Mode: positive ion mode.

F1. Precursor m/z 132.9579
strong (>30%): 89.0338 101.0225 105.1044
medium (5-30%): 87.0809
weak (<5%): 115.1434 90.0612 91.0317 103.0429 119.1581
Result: Reads as inorganic or metal-containing ion. A better scan would help confirm this. (p = 0.62). tR 10.0 min.

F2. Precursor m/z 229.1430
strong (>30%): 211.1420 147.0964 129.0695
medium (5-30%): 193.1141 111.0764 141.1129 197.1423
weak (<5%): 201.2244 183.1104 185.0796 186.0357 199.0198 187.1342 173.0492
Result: Best ion formula, uncertain: C12H21O4+. A better scan would help confirm this. Some main peaks are unassigned, so the spectrum may be mixed. tR 10.0 min.

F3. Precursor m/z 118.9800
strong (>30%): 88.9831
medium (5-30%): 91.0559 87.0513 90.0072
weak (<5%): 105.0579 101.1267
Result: Reads as inorganic or metal-containing ion. A better scan would help confirm this. (p = 0.78). tR 10.0 min.

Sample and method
Source: Homo sapiens
MS platform: LTQ Orbitrap Velos (Thermo Scientific)
Preparation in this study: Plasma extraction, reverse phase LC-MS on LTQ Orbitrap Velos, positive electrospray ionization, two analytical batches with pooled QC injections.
Material: maternal plasma
Project: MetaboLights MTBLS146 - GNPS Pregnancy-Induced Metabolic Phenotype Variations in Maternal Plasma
